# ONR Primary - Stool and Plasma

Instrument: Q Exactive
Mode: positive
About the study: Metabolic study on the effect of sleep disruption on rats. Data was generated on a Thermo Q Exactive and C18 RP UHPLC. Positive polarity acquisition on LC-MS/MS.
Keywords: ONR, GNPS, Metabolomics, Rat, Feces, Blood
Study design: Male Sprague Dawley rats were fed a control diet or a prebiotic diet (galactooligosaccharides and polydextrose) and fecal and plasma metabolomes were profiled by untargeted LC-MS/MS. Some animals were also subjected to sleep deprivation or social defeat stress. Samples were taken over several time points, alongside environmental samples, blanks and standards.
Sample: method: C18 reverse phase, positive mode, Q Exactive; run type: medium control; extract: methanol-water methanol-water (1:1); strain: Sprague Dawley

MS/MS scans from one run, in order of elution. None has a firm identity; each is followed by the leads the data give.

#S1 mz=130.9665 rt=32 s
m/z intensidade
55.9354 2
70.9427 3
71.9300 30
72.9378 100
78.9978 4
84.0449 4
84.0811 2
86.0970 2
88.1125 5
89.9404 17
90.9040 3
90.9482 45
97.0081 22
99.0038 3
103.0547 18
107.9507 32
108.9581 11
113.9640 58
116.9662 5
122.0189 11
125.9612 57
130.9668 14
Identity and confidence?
Likely inorganic or metal-containing ion. (p = 0.80)

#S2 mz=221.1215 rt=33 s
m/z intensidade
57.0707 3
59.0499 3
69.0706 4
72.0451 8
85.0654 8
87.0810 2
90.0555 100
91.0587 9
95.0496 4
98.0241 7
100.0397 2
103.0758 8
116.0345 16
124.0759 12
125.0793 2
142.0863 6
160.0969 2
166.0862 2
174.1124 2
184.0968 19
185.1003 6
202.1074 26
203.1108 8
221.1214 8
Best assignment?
Likely pantothenic acid, CC(C)(CO)C(O)C(=O)NCCC(=O)O (C9H17NO5, [M+H]+). The selected precursor is its M+1 isotope peak. (p = 0.81)

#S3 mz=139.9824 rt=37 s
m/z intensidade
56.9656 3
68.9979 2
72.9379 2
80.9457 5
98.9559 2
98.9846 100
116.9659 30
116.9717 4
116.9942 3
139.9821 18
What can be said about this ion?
Likely inorganic or metal-containing ion. (p = 0.80)

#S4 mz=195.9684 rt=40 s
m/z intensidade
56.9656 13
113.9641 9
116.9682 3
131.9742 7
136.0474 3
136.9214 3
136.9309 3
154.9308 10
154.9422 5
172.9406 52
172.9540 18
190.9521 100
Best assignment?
Likely inorganic or metal-containing ion. (p = 0.80)

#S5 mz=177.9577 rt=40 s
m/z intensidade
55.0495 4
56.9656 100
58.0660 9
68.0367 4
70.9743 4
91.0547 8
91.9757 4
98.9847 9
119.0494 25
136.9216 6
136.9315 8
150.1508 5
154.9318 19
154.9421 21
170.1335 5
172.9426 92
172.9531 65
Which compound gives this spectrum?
Likely inorganic or metal-containing ion. (p = 0.80)

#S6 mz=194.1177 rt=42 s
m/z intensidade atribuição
58.0659 15 C3H8N+
70.0660 2
72.9378 3
107.0492 4 C7H7O+ (loss of C4H9NO)
113.9637 7
116.9681 2
131.9745 5
135.0441 65 C8H7O2+ (loss of C3H9N)
136.0471 2
151.0143 2
170.9139 3
188.9243 17
194.1175 100 precursor
What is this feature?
[M]+ of C11H16NO2; a weak lead is (4-carboxyphenyl)methyl-trimethylazanium, C[N+](C)(C)Cc1ccc(C(=O)O)cc1 or something close to it. (p = 0.51).
Structure candidates for C11H16NO2 [M]+, most likely first: (4-carboxyphenyl)methyl-trimethylazanium, C[N+](C)(C)Cc1ccc(C(=O)O)cc1: 0.38 | (3-carboxyphenyl)methyl-trimethylazanium, C[N+](C)(C)Cc1cccc(C(=O)O)c1: 0.03 | none of these: 0.59

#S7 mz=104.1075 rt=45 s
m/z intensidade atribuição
58.0659 11 C3H8N+ (loss of C2H6O)
60.0816 18 C3H10N+ (loss of C2H4O)
60.9872 1
61.0851 1
62.9298 2
78.9976 2
85.0288 1
97.0081 25
99.0035 1
104.1074 100 precursor
Identity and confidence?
Composition C5H14NO+; not identified further. Likely class: Organonitrogen compounds. (p = 1.00)

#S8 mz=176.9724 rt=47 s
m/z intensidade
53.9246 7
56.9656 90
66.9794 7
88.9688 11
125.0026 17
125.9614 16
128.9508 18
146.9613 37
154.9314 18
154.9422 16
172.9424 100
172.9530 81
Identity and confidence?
Likely inorganic or metal-containing ion. (p = 0.80)
